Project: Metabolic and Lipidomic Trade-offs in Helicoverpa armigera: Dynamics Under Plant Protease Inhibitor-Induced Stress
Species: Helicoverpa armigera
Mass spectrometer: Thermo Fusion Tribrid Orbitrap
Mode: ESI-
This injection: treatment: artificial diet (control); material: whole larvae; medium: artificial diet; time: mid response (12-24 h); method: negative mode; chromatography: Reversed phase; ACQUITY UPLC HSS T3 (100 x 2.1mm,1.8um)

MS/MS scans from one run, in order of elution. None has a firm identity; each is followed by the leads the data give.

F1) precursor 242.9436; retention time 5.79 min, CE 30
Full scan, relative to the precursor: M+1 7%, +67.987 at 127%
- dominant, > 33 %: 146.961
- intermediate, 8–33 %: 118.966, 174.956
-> Likely inorganic or metal-containing ion. A better scan would help confirm this. Confidence 0.78.

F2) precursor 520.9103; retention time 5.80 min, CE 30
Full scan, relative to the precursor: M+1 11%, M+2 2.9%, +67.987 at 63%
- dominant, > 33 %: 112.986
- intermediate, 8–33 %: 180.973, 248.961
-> Likely inorganic or metal-containing ion. Confidence 0.80.

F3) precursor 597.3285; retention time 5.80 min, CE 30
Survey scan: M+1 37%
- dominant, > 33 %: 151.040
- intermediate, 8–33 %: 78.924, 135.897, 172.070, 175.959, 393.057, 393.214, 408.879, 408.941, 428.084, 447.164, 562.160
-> Tentative composition C31H49O11-. A better scan would help confirm this.

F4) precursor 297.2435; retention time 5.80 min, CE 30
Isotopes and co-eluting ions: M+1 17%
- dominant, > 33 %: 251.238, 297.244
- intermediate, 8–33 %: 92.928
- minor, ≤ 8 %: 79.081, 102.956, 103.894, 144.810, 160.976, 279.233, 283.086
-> Composition C18H33O3-; not identified further. A better scan would help confirm this. Confidence 0.96.
Fragment ions: 251.238 = C17H31O-; 279.233 = C18H31O2-; 297.244 = precursor

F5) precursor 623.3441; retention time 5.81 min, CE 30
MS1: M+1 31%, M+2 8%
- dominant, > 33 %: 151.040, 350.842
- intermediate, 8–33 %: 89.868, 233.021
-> Tentative composition C33H51O11-. A better scan would help confirm this. Confidence 0.76.
Fragment ions: 151.040 = C8H7O3-

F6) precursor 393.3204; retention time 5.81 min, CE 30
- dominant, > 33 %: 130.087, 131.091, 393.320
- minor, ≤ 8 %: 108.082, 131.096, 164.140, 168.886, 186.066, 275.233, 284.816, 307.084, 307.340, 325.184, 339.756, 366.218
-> Probably FA 18:2 amide of leucine, C24H43NO3, as [M-H]-. What was isolated is the M+1 isotope of that ion. Confidence 0.73. The spectrum may be mixed.

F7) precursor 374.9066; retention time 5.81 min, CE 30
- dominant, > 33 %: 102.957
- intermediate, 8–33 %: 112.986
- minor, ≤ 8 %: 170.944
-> Likely salt cluster ion: C5H5O10ClNa5-. Confidence 0.97. The spectrum may be mixed.

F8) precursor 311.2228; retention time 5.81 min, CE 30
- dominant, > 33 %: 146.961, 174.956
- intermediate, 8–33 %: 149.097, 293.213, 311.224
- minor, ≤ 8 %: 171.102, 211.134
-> Tentative composition C18H31O4-. Some main peaks are unassigned, so the spectrum may be mixed. The spectrum may be mixed.
